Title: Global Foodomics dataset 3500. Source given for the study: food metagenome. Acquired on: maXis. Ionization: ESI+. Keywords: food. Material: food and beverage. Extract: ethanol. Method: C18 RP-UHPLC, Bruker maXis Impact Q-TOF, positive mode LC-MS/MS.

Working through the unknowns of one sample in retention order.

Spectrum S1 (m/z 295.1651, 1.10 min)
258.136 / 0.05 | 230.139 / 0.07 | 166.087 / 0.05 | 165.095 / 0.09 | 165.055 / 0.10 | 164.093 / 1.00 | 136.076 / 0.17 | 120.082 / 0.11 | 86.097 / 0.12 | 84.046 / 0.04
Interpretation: Ion formula C15H23N2O4+; adduct and structure open.

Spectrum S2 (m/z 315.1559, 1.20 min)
159.086 / 0.05 | 158.081 / 1.00 "C7H12NO3+ loss of C7H11NO3" | 130.085 / 0.06 | 84.045 / 0.32 "C4H6NO+"
Interpretation: Tentative composition C14H23N2O6+. (p = 0.80)

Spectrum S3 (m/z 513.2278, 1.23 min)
513.234 / 0.09 "precursor" | 511.238 / 0.09 | 493.179 / 0.10 | 477.211 / 0.26 | 460.196 / 0.25 | 459.197 / 0.57 "C20H31N2O10+ loss of 3 H2O" | 430.168 / 0.10 | 411.175 / 0.09 | 357.167 / 0.09 | 331.130 / 0.15 | 315.156 / 0.43 "C14H23N2O6+ loss of C6H14O7" | 297.148 / 0.16 | 281.115 / 0.12 "C13H17N2O5+" | 268.137 / 0.15 | 267.135 / 1.00 "C13H19N2O4+" | 221.126 / 0.14 | 201.125 / 0.09 "C9H17N2O3+" | 189.124 / 0.14 "C8H17N2O3+"
Interpretation: Ion C20H37N2O13+, likely [M+H]+ of C20H36N2O13; structure open. (p = 0.73)

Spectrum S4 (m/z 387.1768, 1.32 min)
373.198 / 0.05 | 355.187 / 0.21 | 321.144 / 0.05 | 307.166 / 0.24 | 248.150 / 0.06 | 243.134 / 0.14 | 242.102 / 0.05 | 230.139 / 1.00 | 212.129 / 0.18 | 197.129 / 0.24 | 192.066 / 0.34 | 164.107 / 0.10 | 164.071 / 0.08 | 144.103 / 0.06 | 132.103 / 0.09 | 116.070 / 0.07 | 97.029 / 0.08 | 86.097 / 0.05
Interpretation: Ranked ion formulas (unconfirmed): C17H27N2O8+ 0.53. If C17H27N2O8+: main product ions: 321.144 C16H21N2O5+, 307.166 C16H23N2O4+, 248.150 C11H22NO5+, 243.134 C11H19N2O4+, 242.102 C11H16NO5+, 230.139 C11H20NO4+, 212.129 C11H18NO3+, 197.129 C10H17N2O2+, 192.066 C10H10NO3+, 164.107 C10H14NO+, 164.071 C9H10NO2+, 144.103 C7H14NO2+, 132.103 C6H14NO2+, 116.070 C5H10NO2+, 97.029 C5H5O2+, 86.097 C5H12N+. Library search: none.

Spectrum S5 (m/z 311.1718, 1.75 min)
311.169 / 0.13 "precursor" | 293.162 / 0.16 "C14H21N4O3+ loss of H2O" | 248.140 / 0.09 "C13H18N3O2+ loss of CH5NO2" | 233.127 / 0.11 | 225.100 / 0.08 | 207.119 / 0.15 | 206.118 / 0.57 "C12H16NO2+ loss of C2H7N3O2" | 206.080 / 0.08 | 205.101 / 0.18 | 178.086 / 0.26 | 177.104 / 0.09 | 160.074 / 0.17 | 159.096 / 0.14 | 134.097 / 0.07 "C9H12N+ loss of C5H11N3O4" | 133.082 / 0.13 | 132.081 / 1.00 "C9H10N+ loss of C5H13N3O4" | 117.057 / 0.10 "C8H7N+•" | 108.045 / 0.08 "C6H6NO+"
Interpretation: Tentative composition C14H23N4O4+. This ion alone may not settle the call. (p = 0.60)

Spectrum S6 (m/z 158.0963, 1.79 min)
158.095 / 0.10 | 156.084 / 0.05 | 144.075 / 0.10 | 143.073 / 1.00 "C10H9N+•" | 142.062 / 0.12 | 131.073 / 0.06 | 130.067 / 0.10 | 117.057 / 0.08 | 116.062 / 0.12 "C9H8+•" | 115.054 / 0.11 "C9H7+ loss of C2H5N" | 84.043 / 0.04
Interpretation: Ion C11H12N+, likely [M+H]+ of C11H11N; structure open. (p = 0.79)

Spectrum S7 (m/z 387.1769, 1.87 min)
351.157 / 0.17 "C17H23N2O6+ loss of 2 H2O" | 321.147 / 0.15 | 253.120 / 0.12 | 243.134 / 0.57 "C11H19N2O4+ loss of C6H8O4" | 230.140 / 0.24 "C11H20NO4+ loss of C6H7NO4" | 212.130 / 0.12 | 209.129 / 0.10 "C11H17N2O2+ loss of C6H10O6" | 197.130 / 0.51 "C10H17N2O2+ loss of C7H10O6" | 193.069 / 0.12 | 192.066 / 1.00 "C10H10NO3+ loss of C7H17NO5" | 164.109 / 0.11 | 164.070 / 0.21 "C9H10NO2+" | 162.055 / 0.13 "C9H8NO2+" | 144.103 / 0.14 "C7H14NO2+" | 132.103 / 0.51 "C6H14NO2+" | 97.030 / 0.27 "C5H5O2+" | 86.097 / 0.18 "C5H12N+" | 84.045 / 0.09 "C4H6NO+"
Interpretation: Tentative composition C17H27N2O8+. (p = 0.64)

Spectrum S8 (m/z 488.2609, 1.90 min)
452.239 / 0.33 | 434.232 / 0.10 | 405.219 / 0.11 | 404.219 / 0.20 "C21H30N3O5+ loss of CH8O4" | 339.150 / 0.07 | 337.175 / 0.10 | 310.185 / 0.07 | 309.181 / 0.39 "C16H25N2O4+ loss of C6H13NO5" | 291.172 / 0.09 | 261.161 / 0.13 "C15H21N2O2+" | 248.151 / 0.17 | 231.144 / 0.16 | 230.139 / 1.00 "C11H20NO4+" | 214.127 / 0.11 | 213.124 / 0.43 "C10H17N2O3+" | 212.129 / 0.32 "C11H18NO3+" | 194.117 / 0.12 | 164.109 / 0.09
Interpretation: Ion C22H38N3O9+, likely [M+H]+ of C22H37N3O9; structure open. (p = 0.82).
Structure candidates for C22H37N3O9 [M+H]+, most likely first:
- CC(C)CC(NCC(=O)C(O)C(O)C(O)CO)C(=O)N1CCCC1C(=O)N1CCCC1C(=O)O (in silico) (0.09)
- CCC(C)C(NCC(=O)C(O)C(O)C(O)CO)C(=O)N1CCCC1C(=O)N1CCCC1C(=O)O (in silico) (0.05)
- none of these (0.86)

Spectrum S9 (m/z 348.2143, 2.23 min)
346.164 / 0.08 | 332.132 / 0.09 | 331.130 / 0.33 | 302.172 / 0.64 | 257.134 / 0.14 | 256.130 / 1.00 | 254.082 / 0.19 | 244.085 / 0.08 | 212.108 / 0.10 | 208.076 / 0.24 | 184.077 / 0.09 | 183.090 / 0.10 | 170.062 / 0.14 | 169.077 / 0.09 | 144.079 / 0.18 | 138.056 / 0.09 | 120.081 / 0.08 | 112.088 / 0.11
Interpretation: Precursor loses C2H6O to 302.172. Small ions: 138.056 C7H8NO2+, 120.081 C8H10N+. Formula: undetermined. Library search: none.

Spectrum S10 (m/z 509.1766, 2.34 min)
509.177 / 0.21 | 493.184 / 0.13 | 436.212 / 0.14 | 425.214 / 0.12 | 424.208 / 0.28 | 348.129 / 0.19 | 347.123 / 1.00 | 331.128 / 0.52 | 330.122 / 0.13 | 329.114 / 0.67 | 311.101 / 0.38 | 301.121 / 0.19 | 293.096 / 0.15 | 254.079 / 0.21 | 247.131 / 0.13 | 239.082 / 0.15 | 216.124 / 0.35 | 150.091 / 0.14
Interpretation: Precursor loses C6H10O5 to 347.123. Formula: undetermined. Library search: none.

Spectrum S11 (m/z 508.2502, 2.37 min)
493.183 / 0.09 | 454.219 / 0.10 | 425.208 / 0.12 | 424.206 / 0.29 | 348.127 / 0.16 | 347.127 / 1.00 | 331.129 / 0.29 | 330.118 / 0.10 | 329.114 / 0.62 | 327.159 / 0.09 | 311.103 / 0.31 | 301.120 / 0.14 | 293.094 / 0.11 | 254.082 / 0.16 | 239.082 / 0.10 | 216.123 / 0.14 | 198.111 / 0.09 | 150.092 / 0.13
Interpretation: Precursor loses 3 H2O to 454.219. Small ions: 150.092 C9H12NO+. Formula: undetermined. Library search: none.

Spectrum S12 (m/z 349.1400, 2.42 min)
332.134 / 0.18 | 331.128 / 1.00 | 302.172 / 0.19 | 285.127 / 0.21 | 256.131 / 0.39 | 254.081 / 0.68 "C15H12NO3+ loss of C2H9NO3" | 244.084 / 0.18 | 243.077 / 0.18 "C13H11N2O3+ loss of C4H10O3" | 236.069 / 0.19 "C12H12O5+•" | 230.118 / 0.28 "C14H16NO2+ loss of C3H5NO4" | 212.108 / 0.23 "C14H14NO+ loss of C3H7NO5" | 208.075 / 0.51 "C14H10NO+ loss of C3H11NO5" | 184.078 / 0.18 | 180.081 / 0.25 "C13H10N+ loss of C4H11NO6" | 170.062 / 0.36 | 169.076 / 0.20 "C11H9N2+ loss of C6H12O6" | 168.081 / 0.25 "C12H10N+ loss of C5H11NO6" | 144.082 / 0.20 "C10H10N+"
Interpretation: Ion C17H21N2O6+, likely [M+H]+ of C17H20N2O6; structure open. (p = 0.90)

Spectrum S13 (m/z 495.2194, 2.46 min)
477.204 / 0.18 | 459.199 / 0.18 "C20H31N2O10+ loss of 2 H2O" | 412.188 / 0.12 | 408.160 / 0.12 | 333.165 / 0.14 | 332.159 / 0.14 "C14H24N2O7+•" | 316.159 / 0.15 | 315.155 / 0.32 "C14H23N2O6+ loss of C6H12O6" | 297.142 / 0.10 | 268.141 / 0.20 "C10H22NO7+" | 267.134 / 1.00 "C13H19N2O4+" | 258.134 / 0.09 "C12H20NO5+" | 221.128 / 0.24 | 189.123 / 0.09 "C8H17N2O3+" | 174.077 / 0.32 "C7H12NO4+" | 132.102 / 0.16 "C6H14NO2+" | 127.041 / 0.09 | 86.096 / 0.12 "C5H12N+"
Interpretation: Ion C20H35N2O12+, likely [M+H]+ of C20H34N2O12; structure open. (p = 0.77)

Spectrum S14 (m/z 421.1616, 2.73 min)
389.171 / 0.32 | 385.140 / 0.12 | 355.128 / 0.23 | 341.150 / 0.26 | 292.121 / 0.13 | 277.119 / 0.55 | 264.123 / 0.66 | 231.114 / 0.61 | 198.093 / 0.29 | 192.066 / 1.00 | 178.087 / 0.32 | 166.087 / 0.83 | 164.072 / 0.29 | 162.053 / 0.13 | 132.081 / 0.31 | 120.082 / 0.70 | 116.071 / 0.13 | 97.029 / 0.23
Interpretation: Precursor loses 2 H2O to 385.140. Small ions: 132.081 C9H10N+, 116.071 C5H10NO2+, 97.029 C5H5O2+. Formula: undetermined. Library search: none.

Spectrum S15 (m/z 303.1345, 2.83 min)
303.134 / 0.08 "precursor" | 286.127 / 0.05 | 285.124 / 0.32 "C16H17N2O3+ loss of H2O" | 225.103 / 0.05 "C14H13N2O+ loss of C2H6O3" | 207.092 / 0.11 "C14H11N2+ loss of C2H8O4" | 206.083 / 0.05 | 196.096 / 0.12 | 195.092 / 1.00 "C13H11N2+ loss of C3H8O4"
Interpretation: [M+H]+ of C16H18N2O4; best candidate, uncertain: Aspergillspin B, OCC(O)C(O)CC(O)c1nccc2c1[nH]c1ccccc12. Class: Harmala alkaloids. (p = 0.63).
Structure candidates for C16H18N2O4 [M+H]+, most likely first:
- Aspergillspin B, OCC(O)C(O)CC(O)c1nccc2c1[nH]c1ccccc12 (0.63)
- none of these (0.37)

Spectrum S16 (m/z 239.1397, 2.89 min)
221.128 / 0.45 "C12H17N2O2+ loss of H2O" | 221.093 / 0.06 | 194.073 / 0.06 | 192.068 / 0.11 | 181.134 / 0.08 "C10H17N2O+ loss of C2H2O2" | 176.127 / 0.15 | 175.123 / 1.00 "C11H15N2+ loss of CH2O2 + H2O" | 167.024 / 0.06 | 148.113 / 0.18 "C10H14N+ loss of C2H5NO3" | 148.075 / 0.08 "C9H10NO+ loss of C3H9NO2" | 147.070 / 0.07 | 146.058 / 0.05 | 133.076 / 0.36 "C8H9N2+ loss of C4H10O3" | 124.076 / 0.05 "C7H10NO+ loss of C5H9NO2" | 120.083 / 0.07 | 119.060 / 0.38 | 106.065 / 0.08 "C7H8N+ loss of C5H11NO3" | 84.046 / 0.08
Interpretation: Tentative composition C12H19N2O3+. The call may need more than this one scan. (p = 0.73)

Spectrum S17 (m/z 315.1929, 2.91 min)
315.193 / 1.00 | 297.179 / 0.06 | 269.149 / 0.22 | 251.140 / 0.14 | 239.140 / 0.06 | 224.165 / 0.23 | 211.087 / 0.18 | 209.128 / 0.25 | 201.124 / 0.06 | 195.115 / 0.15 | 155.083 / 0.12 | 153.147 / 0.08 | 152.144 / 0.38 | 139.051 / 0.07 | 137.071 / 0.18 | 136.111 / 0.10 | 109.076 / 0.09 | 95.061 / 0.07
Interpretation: Small ions: 152.144 C10H18N+, 139.051 C6H7N2O2+, 137.071 C7H9N2O+, 109.076 C6H9N2+. Formula: undetermined. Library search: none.

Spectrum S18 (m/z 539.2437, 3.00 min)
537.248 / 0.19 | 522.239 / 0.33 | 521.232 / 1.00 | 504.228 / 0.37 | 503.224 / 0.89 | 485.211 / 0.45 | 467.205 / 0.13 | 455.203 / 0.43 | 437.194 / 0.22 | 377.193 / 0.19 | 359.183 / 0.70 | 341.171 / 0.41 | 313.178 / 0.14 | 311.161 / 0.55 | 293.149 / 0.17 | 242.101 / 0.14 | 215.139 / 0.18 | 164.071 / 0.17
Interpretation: Precursor loses 2 H2O to 503.224, 3 H2O to 485.211, C12H20O10 to 215.139. Formula: undetermined. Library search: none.

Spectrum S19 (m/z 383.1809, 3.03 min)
383.182 / 1.00 "precursor" | 365.170 / 0.14 | 347.161 / 0.08 "C18H23N2O5+ loss of 2 H2O" | 340.225 / 0.07 | 335.159 / 0.05 | 305.152 / 0.14 | 269.113 / 0.19 "C12H17N2O5+ loss of C6H10O2" | 251.102 / 0.14 "C12H15N2O4+ loss of C6H12O3" | 233.093 / 0.17 "C12H13N2O3+ loss of C6H14O4" | 221.128 / 0.04 "C12H17N2O2+ loss of C6H10O5" | 221.093 / 0.06 "C11H13N2O3+ loss of C7H14O4" | 215.084 / 0.04 | 207.076 / 0.07 "C10H11N2O3+ loss of C8H16O4" | 205.100 / 0.05 | 191.082 / 0.21 "C10H11N2O2+ loss of C8H16O5" | 178.073 / 0.04 | 177.066 / 0.10 "C9H9N2O2+" | 173.070 / 0.04
Interpretation: Ion C18H27N2O7+, likely [M+H]+ of C18H26N2O7; structure open. (p = 0.71)

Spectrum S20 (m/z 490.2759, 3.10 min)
473.212 / 0.53 | 473.159 / 0.40 | 455.258 / 0.18 | 455.144 / 0.16 | 454.254 / 0.63 | 436.245 / 0.19 "C22H34N3O6+ loss of 3 H2O" | 406.233 / 0.59 | 331.128 / 0.22 | 313.117 / 0.16 "C14H19NO7+•" | 309.179 / 0.16 | 295.167 / 0.16 "C15H23N2O4+ loss of C7H17NO5" | 248.151 / 0.24 "C11H22NO5+" | 231.140 / 0.18 | 230.139 / 1.00 "C11H20NO4+" | 229.154 / 0.22 | 216.123 / 0.83 "C10H18NO4+" | 215.140 / 0.28 "C10H19N2O3+" | 212.128 / 0.20 "C11H18NO3+"
Interpretation: Ion C22H40N3O9+, likely [M+H]+ of C22H39N3O9; structure open. Class: Carboxylic acids and derivatives. (p = 0.90)

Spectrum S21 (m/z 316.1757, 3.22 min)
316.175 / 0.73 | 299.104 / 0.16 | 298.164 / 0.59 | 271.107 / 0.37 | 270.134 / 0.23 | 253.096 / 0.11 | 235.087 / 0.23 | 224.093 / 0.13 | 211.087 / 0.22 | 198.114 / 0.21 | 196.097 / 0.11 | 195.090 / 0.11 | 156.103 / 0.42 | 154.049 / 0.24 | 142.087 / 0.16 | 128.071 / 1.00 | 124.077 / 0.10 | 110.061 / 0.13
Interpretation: Precursor loses C2H6O to 270.134. Small ions: 142.087 C7H12NO2+, 128.071 C6H10NO2+. Formula: undetermined. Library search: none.

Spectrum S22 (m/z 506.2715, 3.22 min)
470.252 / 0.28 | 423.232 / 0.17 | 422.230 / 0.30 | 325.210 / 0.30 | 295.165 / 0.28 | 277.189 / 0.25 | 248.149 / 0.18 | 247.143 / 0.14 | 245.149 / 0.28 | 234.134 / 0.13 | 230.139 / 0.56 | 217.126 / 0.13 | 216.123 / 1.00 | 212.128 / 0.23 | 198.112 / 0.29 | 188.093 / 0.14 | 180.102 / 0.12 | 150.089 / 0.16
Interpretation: Precursor loses 2 H2O to 470.252. Formula: undetermined. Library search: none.

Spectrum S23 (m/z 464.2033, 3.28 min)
464.197 / 0.19 | 462.226 / 0.49 | 446.227 / 0.21 | 444.216 / 0.31 | 315.119 / 0.28 "C13H19N2O7+ loss of C9H11NO" | 304.139 / 0.29 | 303.133 / 1.00 | 286.125 / 0.20 | 285.124 / 0.90 "C16H17N2O3+ loss of C6H13NO5" | 276.124 / 0.40 "C15H18NO4+ loss of C7H12N2O4" | 258.113 / 0.53 "C15H16NO3+" | 240.103 / 0.51 "C15H14NO2+" | 210.092 / 0.20 "C14H12NO+" | 171.075 / 0.44 | 170.061 / 0.24 "C11H8NO+" | 156.080 / 0.22 | 144.081 / 0.37 "C10H10N+" | 130.066 / 0.23 "C9H8N+"
Interpretation: Ion C22H30N3O8+, likely [M+H]+ of C22H29N3O8; structure open. (p = 0.87).
Structure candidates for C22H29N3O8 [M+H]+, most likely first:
- O=C(CNC(Cc1c[nH]c2ccccc12)C(=O)N1CCCC1C(=O)O)C(O)C(O)C(O)CO (in silico) (0.08)
- NC(Cc1cn(C2OC(CO)C(O)C(O)C2O)c2ccccc12)C(=O)N1CCCC1C(=O)O (in silico) (0.03)
- none of these (0.89)

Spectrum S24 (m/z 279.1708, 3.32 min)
166.087 / 0.13 "C9H12NO2+ loss of C6H11NO" | 131.050 / 0.04 "C9H7O+ loss of C6H16N2O2" | 121.085 / 0.11 | 120.081 / 1.00 "C8H10N+ loss of C7H13NO3" | 103.055 / 0.05 "C8H7+ loss of C7H16N2O3" | 86.097 / 0.40 "C5H12N+ loss of C10H11NO3" | 84.045 / 0.10 "C4H6NO+ loss of C11H17NO2"
Interpretation: Tentatively H-Phe-Leu-OH, CC(C)CC(NC(=O)C(N)Cc1ccccc1)C(=O)O or a related isomer (C15H22N2O3, [M+H]+). Class: Carboxylic acids and derivatives. (p = 0.54)

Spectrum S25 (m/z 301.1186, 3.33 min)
301.120 / 0.20 "precursor" | 299.143 / 0.16 | 284.112 / 0.20 | 283.108 / 1.00 "C16H15N2O3+ loss of H2O" | 281.126 / 0.14 | 267.110 / 0.14 | 265.099 / 0.18 | 247.085 / 0.20 "C13H13NO4+•" | 239.081 / 0.31 | 237.103 / 0.26 "C15H13N2O+ loss of CH2O2 + H2O" | 235.083 / 0.17 | 223.085 / 0.17 "C11H13NO4+•" | 212.092 / 0.16 | 211.087 / 0.79 "C13H11N2O+ loss of C3H6O3" | 195.092 / 0.21 "C13H11N2+ loss of C3H6O4" | 185.071 / 0.44 "C11H9N2O+ loss of C5H8O3" | 182.084 / 0.15 "C12H10N2+•" | 167.059 / 0.24 "C8H9NO3+•"
Interpretation: [M+H]+ of C16H16N2O4; best candidate, uncertain: 3,4,5-trihydroxy-1-(9H-pyrido[3,4-b]indol-1-yl)pentan-1-one, O=C(CC(O)C(O)CO)c1nccc2c1[nH]c1ccccc12. (p = 0.50).
Structure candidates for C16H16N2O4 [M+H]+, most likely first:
- 3,4,5-trihydroxy-1-(9H-pyrido[3,4-b]indol-1-yl)pentan-1-one, O=C(CC(O)C(O)CO)c1nccc2c1[nH]c1ccccc12 (0.50)
- none of these (0.50)
